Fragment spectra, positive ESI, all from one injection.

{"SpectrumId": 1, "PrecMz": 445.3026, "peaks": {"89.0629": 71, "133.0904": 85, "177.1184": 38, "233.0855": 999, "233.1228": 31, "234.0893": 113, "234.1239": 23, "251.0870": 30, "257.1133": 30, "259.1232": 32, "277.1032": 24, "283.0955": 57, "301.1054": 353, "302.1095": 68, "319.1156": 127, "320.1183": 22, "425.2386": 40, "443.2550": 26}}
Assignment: The ion is C21H41N4O6+. This scan alone may not settle the call. Eluted at 3.8 min.

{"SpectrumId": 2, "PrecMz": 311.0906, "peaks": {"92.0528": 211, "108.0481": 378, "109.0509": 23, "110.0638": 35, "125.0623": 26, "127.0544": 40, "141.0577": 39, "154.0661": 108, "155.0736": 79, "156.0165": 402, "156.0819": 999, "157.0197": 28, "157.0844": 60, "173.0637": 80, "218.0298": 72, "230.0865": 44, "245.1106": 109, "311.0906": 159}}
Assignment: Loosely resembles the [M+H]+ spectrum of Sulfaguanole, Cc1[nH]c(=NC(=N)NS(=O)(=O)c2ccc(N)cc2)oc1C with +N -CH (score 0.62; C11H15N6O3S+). Eluted at 3.9 min.

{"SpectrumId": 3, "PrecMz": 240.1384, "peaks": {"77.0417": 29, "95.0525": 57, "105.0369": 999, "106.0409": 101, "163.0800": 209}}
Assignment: Ranked ion formulas (unconfirmed): C8H22N3O3S+ 0.10. Eluted at 4.5 min.

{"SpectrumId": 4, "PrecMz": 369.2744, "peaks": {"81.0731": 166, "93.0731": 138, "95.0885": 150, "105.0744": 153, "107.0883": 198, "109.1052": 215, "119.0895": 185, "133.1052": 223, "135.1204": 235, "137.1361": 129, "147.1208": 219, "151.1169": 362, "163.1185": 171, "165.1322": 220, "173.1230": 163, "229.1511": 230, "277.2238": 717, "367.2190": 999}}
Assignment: Unassigned. Eluted at 4.5 min.

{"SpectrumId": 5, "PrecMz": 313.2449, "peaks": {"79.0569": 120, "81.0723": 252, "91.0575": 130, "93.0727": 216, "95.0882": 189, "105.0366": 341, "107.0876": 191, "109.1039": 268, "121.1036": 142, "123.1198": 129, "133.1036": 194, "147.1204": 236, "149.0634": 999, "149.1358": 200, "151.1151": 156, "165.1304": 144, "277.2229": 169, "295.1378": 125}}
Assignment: Neutral losses: 2 H2O to 277.2229. Small ions: 107.0876 C8H11+. Eluted at 4.7 min.

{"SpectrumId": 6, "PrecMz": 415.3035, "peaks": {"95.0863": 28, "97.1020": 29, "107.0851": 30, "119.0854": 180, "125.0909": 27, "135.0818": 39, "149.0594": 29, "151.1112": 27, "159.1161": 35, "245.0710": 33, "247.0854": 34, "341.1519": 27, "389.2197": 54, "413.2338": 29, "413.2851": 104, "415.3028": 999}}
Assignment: Ranked ion formulas (unconfirmed): C21H44NaO6+ 0.08. Small ions: 97.1020 C7H13+, 95.0863 C7H11+. Eluted at 5.6 min.

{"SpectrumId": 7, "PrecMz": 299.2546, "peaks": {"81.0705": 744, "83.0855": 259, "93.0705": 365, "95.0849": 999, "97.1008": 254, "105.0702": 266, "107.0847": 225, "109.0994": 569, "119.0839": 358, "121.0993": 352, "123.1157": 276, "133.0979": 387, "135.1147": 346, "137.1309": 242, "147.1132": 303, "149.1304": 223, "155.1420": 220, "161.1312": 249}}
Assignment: Best ion formula, uncertain: C18H35O3+. This scan alone may not settle the call. Confidence 0.87. Eluted at 6.1 min.
Fragment ions: m/z 81.0705 C6H9+; m/z 83.0855 C6H11+; m/z 93.0705 C7H9+; m/z 95.0849 C7H11+; m/z 97.1008 C7H13+; m/z 105.0702 C8H9+; m/z 107.0847 C8H11+; m/z 123.1157 C9H15+; m/z 155.1420 C10H19O+; m/z 161.1312 C12H17+
Candidates for C18H34O3 [M+H]+, with the chance of each: 0.30 9-Oxooctadecanoic acid, CCCCCCCCCC(=O)CCCCCCCC(=O)O; 0.04 10-Oxooctadecanoic acid, CCCCCCCCC(=O)CCCCCCCCC(=O)O; 0.04 FA 18:1+1O, CCCCCCCCC1OC1CCCCCCCC(=O)O; 0.62 other

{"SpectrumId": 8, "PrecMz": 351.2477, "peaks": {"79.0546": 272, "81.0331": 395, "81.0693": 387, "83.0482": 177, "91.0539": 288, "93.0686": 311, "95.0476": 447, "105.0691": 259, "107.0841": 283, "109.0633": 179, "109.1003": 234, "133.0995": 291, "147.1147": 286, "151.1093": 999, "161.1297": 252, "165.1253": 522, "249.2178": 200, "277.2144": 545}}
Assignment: Unknown. Eluted at 6.4 min.

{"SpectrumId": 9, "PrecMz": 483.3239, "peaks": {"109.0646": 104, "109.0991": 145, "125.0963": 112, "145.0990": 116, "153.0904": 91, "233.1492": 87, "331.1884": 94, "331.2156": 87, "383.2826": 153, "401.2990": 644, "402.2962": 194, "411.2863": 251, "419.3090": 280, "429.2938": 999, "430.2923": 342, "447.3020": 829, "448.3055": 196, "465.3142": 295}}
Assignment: Ranked ion formulas (unconfirmed): C29H43N2O4+ 0.41. Neutral losses: H2O to 465.3142, 2 H2O to 447.3020, 3 H2O to 429.2938, CH2O2 + H2O to 419.3090. Eluted at 6.5 min.

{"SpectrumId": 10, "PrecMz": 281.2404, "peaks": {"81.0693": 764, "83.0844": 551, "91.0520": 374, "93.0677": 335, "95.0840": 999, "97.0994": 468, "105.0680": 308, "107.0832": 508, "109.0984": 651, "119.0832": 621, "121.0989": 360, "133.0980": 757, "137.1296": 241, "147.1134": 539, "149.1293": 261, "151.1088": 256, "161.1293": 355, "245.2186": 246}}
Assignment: Neutral losses: 2 H2O to 245.2186. Eluted at 6.7 min.

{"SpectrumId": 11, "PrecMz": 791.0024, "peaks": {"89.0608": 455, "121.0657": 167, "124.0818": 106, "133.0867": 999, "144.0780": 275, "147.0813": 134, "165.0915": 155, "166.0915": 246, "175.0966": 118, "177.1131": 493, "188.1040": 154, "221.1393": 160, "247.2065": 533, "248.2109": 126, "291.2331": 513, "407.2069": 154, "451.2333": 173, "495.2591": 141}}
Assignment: Small ions: 89.0608 C4H9O2+. Eluted at 6.9 min.

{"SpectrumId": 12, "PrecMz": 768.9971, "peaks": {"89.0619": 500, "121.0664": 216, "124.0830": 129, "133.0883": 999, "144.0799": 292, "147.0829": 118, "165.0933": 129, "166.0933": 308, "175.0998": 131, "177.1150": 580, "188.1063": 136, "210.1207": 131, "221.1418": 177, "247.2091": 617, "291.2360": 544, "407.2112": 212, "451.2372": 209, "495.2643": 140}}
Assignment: Not annotated. Eluted at 7.0 min.

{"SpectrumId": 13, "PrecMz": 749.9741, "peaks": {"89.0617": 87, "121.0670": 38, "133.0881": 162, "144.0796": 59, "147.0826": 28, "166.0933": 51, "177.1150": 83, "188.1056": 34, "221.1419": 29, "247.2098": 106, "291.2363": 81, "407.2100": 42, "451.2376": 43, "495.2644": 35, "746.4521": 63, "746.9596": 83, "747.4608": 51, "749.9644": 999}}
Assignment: Small ions: 89.0617 C4H9O2+. Eluted at 7.0 min.

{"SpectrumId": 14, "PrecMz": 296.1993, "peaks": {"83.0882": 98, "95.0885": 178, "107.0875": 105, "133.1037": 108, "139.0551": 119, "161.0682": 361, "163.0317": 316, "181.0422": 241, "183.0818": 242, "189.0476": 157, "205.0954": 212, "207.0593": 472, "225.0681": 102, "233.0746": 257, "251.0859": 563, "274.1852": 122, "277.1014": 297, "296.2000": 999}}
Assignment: Small ions: 107.0875 C8H11+. Eluted at 7.5 min.

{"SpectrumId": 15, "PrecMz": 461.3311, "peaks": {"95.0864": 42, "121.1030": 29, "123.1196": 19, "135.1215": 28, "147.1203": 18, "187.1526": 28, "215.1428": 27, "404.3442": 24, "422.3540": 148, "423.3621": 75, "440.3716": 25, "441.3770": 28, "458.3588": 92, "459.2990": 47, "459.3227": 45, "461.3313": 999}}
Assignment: Small ions: 121.1030 C9H13+, 95.0864 C7H11+. Eluted at 8.1 min.

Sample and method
Organism or sample type: Homo sapiens
Mass spectrometer: maXis
Preparation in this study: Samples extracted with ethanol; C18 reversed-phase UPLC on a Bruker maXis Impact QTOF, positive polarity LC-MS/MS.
Method: C18 RP-UPLC maXis Impact positive mode
Clinical group: healthy late preterm infant
Material: oral cavity swab
Keywords: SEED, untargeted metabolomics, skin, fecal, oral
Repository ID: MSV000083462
